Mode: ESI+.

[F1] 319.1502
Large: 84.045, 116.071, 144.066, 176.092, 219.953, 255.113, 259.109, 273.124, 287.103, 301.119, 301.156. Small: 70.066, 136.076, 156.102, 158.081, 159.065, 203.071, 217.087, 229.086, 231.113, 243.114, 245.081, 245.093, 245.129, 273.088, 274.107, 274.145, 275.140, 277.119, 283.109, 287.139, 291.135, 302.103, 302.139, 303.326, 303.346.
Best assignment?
Tentative composition C13H23N2O7+. Observed at 3.7 min.

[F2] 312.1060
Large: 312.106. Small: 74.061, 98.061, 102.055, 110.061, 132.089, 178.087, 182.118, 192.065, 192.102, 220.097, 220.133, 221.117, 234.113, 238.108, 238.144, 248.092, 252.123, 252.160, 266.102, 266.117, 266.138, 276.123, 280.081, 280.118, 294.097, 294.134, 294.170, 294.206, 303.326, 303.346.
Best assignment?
Neutral losses: H2O to 294.097, CH4O to 280.081, CH2O2 to 266.102, CH2O2 + H2O to 248.092. Low-mass fragments fit 110.061 C6H8NO+, 102.055 C4H8NO2+, 98.061 C5H8NO+. Observed at 3.7 min.

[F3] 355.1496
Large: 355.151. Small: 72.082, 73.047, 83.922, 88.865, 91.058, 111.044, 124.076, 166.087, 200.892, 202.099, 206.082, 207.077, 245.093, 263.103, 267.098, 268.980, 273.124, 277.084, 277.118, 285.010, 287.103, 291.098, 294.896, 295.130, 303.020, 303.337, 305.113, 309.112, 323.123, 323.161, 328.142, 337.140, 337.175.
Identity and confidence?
Tentative composition C16H23N2O7+. This ion alone may not settle the call. (p = 0.52). Observed at 3.8 min.
Peak assignments: 72.082 C4H10N+; 111.044 C6H7O2+; 124.076 C7H10NO+; 166.087 C9H12NO2+ (loss of C7H11NO5); 202.099 C13H14O2+•; 206.082 C11H12NO3+ (loss of C5H11NO4); 207.077 C10H11N2O3+ (loss of C6H12O4); 245.093 C13H13N2O3+ (loss of C3H10O4); 263.103 C13H15N2O4+ (loss of C3H8O3); 267.098 C12H15N2O5+ (loss of C4H8O2); 273.124 C15H17N2O3+ (loss of CH6O4); 277.084 C13H13N2O5+ (loss of C3H10O2); 277.118 C14H17N2O4+ (loss of C2H6O3); 287.103 C15H15N2O4+ (loss of CH8O3); 291.098 C14H15N2O5+ (loss of C2H8O2); 295.130 C14H19N2O5+ (loss of C2H4O2); 305.113 C15H17N2O5+ (loss of CH6O2); 323.123 C15H19N2O6+ (loss of CH4O); 337.140 C16H21N2O6+ (loss of H2O); 355.151 C16H23N2O7+ (precursor)

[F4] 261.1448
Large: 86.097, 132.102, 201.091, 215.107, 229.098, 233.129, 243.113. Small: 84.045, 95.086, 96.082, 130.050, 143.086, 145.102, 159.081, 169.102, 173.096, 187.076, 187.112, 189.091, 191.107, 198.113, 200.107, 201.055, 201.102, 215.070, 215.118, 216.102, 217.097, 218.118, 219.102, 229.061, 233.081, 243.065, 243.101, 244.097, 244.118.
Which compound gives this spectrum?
Tentatively gamma-Glutamylleucine, CC(C)CC(NC(=O)CCC(N)C(=O)O)C(=O)O or a related isomer (C11H20N2O5, [M+H]+). Observed at 3.8 min.

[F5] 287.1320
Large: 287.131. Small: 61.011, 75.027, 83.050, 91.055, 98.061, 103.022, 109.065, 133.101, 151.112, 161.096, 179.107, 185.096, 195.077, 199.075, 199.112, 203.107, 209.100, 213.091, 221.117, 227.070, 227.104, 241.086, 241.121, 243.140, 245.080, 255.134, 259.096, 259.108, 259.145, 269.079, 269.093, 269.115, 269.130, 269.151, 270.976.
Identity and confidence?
Low-mass fragments fit 151.112 C10H15O+, 133.101 C10H13+, 109.065 C7H9O+, 98.061 C5H8NO+, 91.055 C7H7+, 83.050 C5H7O+. Observed at 3.8 min.

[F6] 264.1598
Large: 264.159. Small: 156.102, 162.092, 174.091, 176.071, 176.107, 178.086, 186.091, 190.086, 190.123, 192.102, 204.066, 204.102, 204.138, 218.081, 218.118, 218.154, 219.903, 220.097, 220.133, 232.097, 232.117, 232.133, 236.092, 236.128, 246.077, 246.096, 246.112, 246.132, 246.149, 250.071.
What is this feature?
Likely formula C15H21NO3 ([M+H]+, ion C15H22NO3+). (p = 0.76). Observed at 3.9 min.
Peak assignments: 156.102 C8H14NO2+ (loss of C7H8O); 162.092 C10H12NO+ (loss of C5H10O2); 174.091 C11H12NO+ (loss of C4H10O2); 176.071 C10H10NO2+ (loss of C5H12O); 176.107 C11H14NO+ (loss of C4H8O2); 178.086 C10H12NO2+ (loss of C5H10O); 186.091 C12H12NO+ (loss of C3H10O2); 190.086 C11H12NO2+ (loss of C4H10O); 190.123 C12H16NO+ (loss of C3H6O2); 192.102 C11H14NO2+ (loss of C4H8O); 204.102 C12H14NO2+ (loss of C3H8O); 204.138 C13H18NO+ (loss of C2H4O2); 218.118 C13H16NO2+ (loss of C2H6O); 218.154 C14H20NO+ (loss of CH2O2); 220.097 C12H14NO3+ (loss of C3H8); 220.133 C13H18NO2+ (loss of C2H4O); 232.133 C14H18NO2+ (loss of CH4O); 236.128 C13H18NO3+ (loss of C2H4); 246.149 C15H20NO2+ (loss of H2O); 264.159 C15H22NO3+ (precursor)

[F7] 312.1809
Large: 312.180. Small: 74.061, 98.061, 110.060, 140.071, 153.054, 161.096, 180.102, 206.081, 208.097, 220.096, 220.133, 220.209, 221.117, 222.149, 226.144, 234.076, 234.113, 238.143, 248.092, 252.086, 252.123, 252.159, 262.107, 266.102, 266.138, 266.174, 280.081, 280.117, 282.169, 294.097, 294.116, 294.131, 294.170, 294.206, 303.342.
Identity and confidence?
Tentative composition C16H26NO5+. (p = 0.81). Observed at 3.9 min.
Peak assignments: 74.061 C3H8NO+; 98.061 C5H8NO+; 110.060 C6H8NO+; 140.071 C7H10NO2+ (loss of C9H16O3); 153.054 C8H9O3+ (loss of C8H17NO2); 161.096 C11H13O+ (loss of C5H13NO4); 180.102 C10H14NO2+ (loss of C6H12O3); 208.097 C11H14NO3+ (loss of C5H12O2); 220.133 C13H18NO2+ (loss of C3H8O3); 221.117 C13H17O3+ (loss of C3H9NO2); 222.149 C13H20NO2+ (loss of C3H6O3); 226.144 C12H20NO3+ (loss of C4H6O2); 234.113 C13H16NO3+ (loss of C3H10O2); 238.143 C13H20NO3+ (loss of C3H6O2); 252.123 C13H18NO4+ (loss of C3H8O); 252.159 C14H22NO3+ (loss of C2H4O2); 266.138 C14H20NO4+ (loss of C2H6O); 282.169 C15H24NO4+ (loss of CH2O); 294.170 C16H24NO4+ (loss of H2O); 312.180 C16H26NO5+ (precursor)

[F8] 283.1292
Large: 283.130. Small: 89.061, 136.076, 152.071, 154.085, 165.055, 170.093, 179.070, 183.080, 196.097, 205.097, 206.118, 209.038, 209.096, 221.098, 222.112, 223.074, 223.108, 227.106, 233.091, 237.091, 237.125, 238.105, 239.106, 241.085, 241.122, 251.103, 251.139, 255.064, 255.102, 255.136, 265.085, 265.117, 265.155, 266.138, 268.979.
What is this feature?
Tentative composition C13H19N2O5+. Observed at 3.9 min.

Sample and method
Listed for the study as a whole: Synechococcus, environmental samples
Instrument: Orbitrap QExactive HF
Preparation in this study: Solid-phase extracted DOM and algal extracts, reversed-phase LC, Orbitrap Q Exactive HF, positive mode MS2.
Material: mixture of algal extract and marine DOM
Project: DOM Interlab-LCMS 2021 - lab15
MassIVE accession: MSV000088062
